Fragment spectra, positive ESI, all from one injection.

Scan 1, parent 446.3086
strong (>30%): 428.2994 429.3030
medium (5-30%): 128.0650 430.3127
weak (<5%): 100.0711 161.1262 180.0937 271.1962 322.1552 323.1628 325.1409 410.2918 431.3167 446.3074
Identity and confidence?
Neutral losses: H2O to 428.2994. Tentative formulas, best first: C27H44NO2S+, score 0.21. RT = 4.2 min

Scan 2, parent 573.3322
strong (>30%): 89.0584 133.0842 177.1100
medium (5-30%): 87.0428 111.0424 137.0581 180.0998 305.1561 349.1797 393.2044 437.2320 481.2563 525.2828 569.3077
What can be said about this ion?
By mass alone: 89.0584 C4H9O2+, 87.0428 C4H7O2+. Possible markers: 89.0584 (polyethylene glycol unit). RT = 4.2 min

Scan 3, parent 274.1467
strong (>30%): 189.0564 [C11H9O3+ (loss of C5H11N)]
medium (5-30%): 115.0548 [C9H7+] 123.0448 [C7H7O2+] 133.0661 [C9H9O+] 143.0500 [C10H7O+] 147.0453 [C9H7O2+] 151.1013 152.1091 [C9H14NO+] 161.0616 [C10H9O2+] 171.0466 190.0600 234.9550 274.1471 [C16H20NO3+ (precursor)]
weak (<5%): 105.0711 [C8H9+]
Best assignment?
Tentatively O=C(C=CC=Cc1ccc(O)c(O)c1)N1CCCCC1 (C16H19NO3, [M+H]+). RT = 4.3 min.
Possible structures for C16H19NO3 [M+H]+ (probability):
- 65% O=C(C=CC=Cc1ccc(O)c(O)c1)N1CCCCC1
- 3% O=C(C=CC=Cc1cccc(O)c1O)N1CCCCC1 (in silico)
- 32% other

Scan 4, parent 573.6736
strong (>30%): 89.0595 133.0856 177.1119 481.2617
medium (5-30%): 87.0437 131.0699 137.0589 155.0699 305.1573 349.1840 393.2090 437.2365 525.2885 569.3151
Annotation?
By mass alone: 89.0595 C4H9O2+, 87.0437 C4H7O2+. Possible markers: 89.0595 (polyethylene glycol unit). RT = 4.1 min

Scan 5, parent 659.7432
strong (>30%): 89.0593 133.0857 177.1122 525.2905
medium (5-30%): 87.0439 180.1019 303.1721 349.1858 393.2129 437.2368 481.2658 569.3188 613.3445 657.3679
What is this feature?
By mass alone: 89.0593 C4H9O2+, 87.0439 C4H7O2+. Possible markers: 89.0593 (polyethylene glycol unit). RT = 4.3 min

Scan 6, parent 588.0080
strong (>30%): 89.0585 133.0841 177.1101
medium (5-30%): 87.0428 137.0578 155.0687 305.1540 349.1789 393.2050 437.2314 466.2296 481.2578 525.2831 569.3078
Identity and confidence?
By mass alone: 89.0585 C4H9O2+, 87.0428 C4H7O2+. Possible markers: 89.0585 (polyethylene glycol unit). RT = 4.1 min

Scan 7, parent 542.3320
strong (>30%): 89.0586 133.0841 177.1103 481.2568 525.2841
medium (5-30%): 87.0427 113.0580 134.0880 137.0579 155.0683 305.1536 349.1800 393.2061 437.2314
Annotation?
By mass alone: 89.0586 C4H9O2+, 87.0427 C4H7O2+. Possible markers: 89.0586 (polyethylene glycol unit). RT = 4.1 min

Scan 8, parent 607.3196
strong (>30%): 180.1038 [C10H14NO2+] 303.1740
medium (5-30%): 124.0771 [C7H10NO+] 181.1071 304.1770 315.1383 317.1535 482.2351
weak (<5%): 164.0730 182.0832 [C9H12NO3+] 301.1571 318.1563 347.1626 607.3179 [C33H43N4O7+ (precursor)]
Annotation?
C33H43N4O7+; most likely C33H42N4O7 as [M+H]+. No structure assigned. RT = 4.3 min

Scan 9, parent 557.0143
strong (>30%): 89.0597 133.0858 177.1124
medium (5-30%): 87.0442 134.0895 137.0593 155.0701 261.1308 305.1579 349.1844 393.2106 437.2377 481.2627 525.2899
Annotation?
By mass alone: 89.0597 C4H9O2+, 87.0442 C4H7O2+. Possible markers: 89.0597 (polyethylene glycol unit). RT = 4.1 min

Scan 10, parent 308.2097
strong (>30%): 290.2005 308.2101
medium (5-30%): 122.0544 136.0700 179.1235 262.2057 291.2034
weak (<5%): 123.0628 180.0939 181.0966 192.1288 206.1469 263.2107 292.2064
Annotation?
Neutral losses: H2O to 290.2005, CH2O2 to 262.2057. RT = 4.2 min

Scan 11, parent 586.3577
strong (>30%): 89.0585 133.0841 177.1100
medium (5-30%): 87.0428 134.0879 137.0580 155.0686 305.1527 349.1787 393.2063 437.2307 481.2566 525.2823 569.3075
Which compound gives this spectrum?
By mass alone: 89.0585 C4H9O2+, 87.0428 C4H7O2+. Possible markers: 89.0585 (polyethylene glycol unit). RT = 4.2 min

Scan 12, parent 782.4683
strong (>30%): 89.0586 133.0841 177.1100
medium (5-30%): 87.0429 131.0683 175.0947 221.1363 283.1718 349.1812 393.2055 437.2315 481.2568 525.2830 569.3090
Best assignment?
By mass alone: 89.0586 C4H9O2+, 87.0429 C4H7O2+. Possible markers: 89.0586 (polyethylene glycol unit). RT = 4.1 min

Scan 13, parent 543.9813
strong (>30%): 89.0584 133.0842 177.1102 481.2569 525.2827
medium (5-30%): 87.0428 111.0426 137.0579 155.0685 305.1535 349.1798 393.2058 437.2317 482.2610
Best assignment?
By mass alone: 89.0584 C4H9O2+, 87.0428 C4H7O2+. Possible markers: 89.0584 (polyethylene glycol unit). RT = 4.1 min

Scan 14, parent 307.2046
strong (>30%): 122.0974 [C8H12N+] 182.1196 [C10H16NO2+]
medium (5-30%): 123.1011 126.0920 [C7H12NO+] 164.1083 [C10H14NO+] 183.1227 247.1844
weak (<5%): 83.0865 [C6H11+] 108.0822 119.0861 136.1127 165.0928 180.1031 248.1862
Identity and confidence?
Best ion formula, uncertain: C17H27N2O3+. RT = 4.3 min

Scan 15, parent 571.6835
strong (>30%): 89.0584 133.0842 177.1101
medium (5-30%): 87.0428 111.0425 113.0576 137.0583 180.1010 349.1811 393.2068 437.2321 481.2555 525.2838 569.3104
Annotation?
By mass alone: 89.0584 C4H9O2+, 87.0428 C4H7O2+. Possible markers: 89.0584 (polyethylene glycol unit). RT = 4.2 min

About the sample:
Sample origin: Homo sapiens
Acquired on: impact
Study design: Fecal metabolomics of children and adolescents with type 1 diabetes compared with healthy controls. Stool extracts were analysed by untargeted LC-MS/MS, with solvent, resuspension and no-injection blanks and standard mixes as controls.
Material: feces
Clinical group: type 1 diabetes
Method: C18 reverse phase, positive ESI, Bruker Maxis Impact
Extract: methanol-water (1:1)
Dataset: SEED Grants - - Fecal
MassIVE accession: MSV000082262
